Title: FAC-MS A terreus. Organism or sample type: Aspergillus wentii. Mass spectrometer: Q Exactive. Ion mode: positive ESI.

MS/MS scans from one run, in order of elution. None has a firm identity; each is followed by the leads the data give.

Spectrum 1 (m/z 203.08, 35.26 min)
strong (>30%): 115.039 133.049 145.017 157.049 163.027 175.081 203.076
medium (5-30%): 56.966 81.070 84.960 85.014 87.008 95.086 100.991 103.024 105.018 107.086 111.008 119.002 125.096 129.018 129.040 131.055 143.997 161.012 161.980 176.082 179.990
Small ions: 157.049 C7H9O4+, 133.049 C5H9O4+, 129.018 C5H5O4+, 107.086 C8H11+, 95.086 C7H11+.

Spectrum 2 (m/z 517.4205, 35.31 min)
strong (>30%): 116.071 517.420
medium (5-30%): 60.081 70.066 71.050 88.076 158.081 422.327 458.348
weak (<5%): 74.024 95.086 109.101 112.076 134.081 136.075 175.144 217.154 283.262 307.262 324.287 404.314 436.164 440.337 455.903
Small ions: 158.081 C7H12NO3+, 134.081 C5H12NO3+, 116.071 C5H10NO2+, 95.086 C7H11+, 88.076 C4H10NO+.

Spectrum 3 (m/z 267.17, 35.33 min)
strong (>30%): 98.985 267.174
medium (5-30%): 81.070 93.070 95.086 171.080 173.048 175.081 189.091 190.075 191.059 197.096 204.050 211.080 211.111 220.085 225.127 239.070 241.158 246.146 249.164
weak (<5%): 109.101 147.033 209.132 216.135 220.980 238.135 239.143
Small ions: 109.101 C8H13+, 95.086 C7H11+.

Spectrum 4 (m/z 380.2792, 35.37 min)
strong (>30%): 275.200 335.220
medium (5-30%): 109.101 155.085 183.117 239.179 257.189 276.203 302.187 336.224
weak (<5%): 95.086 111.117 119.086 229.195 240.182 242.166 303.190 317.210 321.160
Small ions: 155.085 C12H11+, 109.101 C8H13+.

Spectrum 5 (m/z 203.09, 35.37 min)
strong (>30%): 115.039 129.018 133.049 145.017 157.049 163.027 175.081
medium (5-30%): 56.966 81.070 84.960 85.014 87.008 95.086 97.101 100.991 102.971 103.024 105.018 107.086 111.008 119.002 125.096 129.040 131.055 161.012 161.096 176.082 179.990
Small ions: 157.049 C7H9O4+, 133.049 C5H9O4+, 129.018 C5H5O4+, 125.096 C8H13O+, 115.039 C5H7O3+, 105.018 C3H5O4+, 97.101 C7H13+, 95.086 C7H11+.

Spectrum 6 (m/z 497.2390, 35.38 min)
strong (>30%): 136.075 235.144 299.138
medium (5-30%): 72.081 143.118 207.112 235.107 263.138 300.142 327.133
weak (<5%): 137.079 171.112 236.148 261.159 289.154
Small ions: 143.118 C7H15N2O+, 136.075 C8H10NO+. Often a marker: 136.075 (tyrosine immonium); isomers are possible.

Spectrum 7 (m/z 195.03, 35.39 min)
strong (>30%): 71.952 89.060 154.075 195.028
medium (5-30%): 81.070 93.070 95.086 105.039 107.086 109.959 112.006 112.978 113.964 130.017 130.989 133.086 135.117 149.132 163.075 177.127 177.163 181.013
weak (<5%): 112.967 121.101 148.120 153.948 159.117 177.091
Unassigned.

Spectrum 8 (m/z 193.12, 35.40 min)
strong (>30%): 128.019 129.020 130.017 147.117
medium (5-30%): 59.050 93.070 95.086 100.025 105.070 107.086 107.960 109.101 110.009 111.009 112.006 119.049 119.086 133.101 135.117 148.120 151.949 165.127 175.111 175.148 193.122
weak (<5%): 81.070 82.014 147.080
Small ions: 119.086 C9H11+, 109.101 C8H13+, 95.086 C7H11+.

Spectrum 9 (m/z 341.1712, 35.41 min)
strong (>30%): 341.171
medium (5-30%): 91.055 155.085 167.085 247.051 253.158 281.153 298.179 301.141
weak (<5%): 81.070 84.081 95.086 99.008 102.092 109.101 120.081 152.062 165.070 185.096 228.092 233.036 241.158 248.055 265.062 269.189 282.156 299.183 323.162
Small ions: 155.085 C12H11+, 120.081 C8H10N+, 109.101 C8H13+, 102.092 C5H12NO+, 99.008 C4H3O3+, 95.086 C7H11+, 91.055 C7H7+. Often a marker: 91.055 (benzyl or tropylium); isomers are possible.

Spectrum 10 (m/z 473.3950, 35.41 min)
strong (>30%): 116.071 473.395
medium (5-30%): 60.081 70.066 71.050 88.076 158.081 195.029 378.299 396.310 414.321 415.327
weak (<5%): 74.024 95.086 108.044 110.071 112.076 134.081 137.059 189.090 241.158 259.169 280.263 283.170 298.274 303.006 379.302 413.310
Small ions: 158.081 C7H12NO3+, 134.081 C5H12NO3+, 116.071 C5H10NO2+, 110.071 C5H8N3+, 88.076 C4H10NO+.

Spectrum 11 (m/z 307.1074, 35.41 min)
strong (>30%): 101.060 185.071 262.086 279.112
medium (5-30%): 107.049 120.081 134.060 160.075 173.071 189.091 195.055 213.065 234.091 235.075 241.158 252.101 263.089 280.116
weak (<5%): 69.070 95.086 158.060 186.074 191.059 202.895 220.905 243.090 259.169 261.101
Small ions: 120.081 C8H10N+, 107.049 C7H7O+, 101.060 C5H9O2+.

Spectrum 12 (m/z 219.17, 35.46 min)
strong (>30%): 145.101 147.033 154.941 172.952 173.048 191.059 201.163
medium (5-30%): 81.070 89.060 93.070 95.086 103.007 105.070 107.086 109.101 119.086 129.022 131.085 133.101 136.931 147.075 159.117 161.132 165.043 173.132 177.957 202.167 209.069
Unknown.

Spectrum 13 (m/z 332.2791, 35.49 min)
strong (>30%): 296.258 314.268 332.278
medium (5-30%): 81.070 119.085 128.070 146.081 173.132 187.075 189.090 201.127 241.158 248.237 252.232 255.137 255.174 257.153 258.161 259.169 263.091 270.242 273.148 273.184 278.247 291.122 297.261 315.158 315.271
Small ions: 146.081 C6H12NO3+, 128.070 C6H10NO2+, 119.085 C9H11+.

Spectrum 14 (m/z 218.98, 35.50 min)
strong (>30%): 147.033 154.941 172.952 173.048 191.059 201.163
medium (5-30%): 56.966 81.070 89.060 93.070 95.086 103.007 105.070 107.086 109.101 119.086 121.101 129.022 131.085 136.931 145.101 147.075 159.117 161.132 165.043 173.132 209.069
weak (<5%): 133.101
Unknown.

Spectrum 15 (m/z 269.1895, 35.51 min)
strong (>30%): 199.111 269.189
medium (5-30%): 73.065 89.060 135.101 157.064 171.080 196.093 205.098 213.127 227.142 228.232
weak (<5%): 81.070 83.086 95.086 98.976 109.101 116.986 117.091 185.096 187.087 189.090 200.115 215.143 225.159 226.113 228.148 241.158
Small ions: 171.080 C12H11O+, 157.064 C11H9O+, 135.101 C6H15O3+, 95.086 C7H11+, 83.086 C6H11+.

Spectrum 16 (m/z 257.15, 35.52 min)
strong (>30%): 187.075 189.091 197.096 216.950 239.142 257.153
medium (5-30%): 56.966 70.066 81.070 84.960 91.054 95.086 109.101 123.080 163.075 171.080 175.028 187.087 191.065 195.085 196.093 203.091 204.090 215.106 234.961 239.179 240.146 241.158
Small ions: 123.080 C8H11O+, 109.101 C8H13+, 95.086 C7H11+, 91.054 C7H7+, 81.070 C6H9+. Often a marker: 91.054 (benzyl or tropylium); isomers are possible.

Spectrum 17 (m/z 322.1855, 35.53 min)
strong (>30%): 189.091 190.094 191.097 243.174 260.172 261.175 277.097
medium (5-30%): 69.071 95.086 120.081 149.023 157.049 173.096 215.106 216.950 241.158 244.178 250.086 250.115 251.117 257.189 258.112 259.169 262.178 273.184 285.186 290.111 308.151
Small ions: 120.081 C8H10N+, 95.086 C7H11+.

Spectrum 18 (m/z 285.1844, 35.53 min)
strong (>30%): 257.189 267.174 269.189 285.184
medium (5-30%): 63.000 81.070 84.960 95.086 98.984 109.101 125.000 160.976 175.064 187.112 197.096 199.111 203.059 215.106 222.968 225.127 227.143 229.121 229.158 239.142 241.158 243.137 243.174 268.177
Small ions: 109.101 C8H13+, 95.086 C7H11+.

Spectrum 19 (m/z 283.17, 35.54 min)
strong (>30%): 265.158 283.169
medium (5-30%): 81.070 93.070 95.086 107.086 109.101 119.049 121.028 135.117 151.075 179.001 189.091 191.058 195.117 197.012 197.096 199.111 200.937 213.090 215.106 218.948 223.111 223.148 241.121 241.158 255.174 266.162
Small ions: 135.117 C10H15+, 109.101 C8H13+, 107.086 C8H11+, 95.086 C7H11+, 93.070 C7H9+.
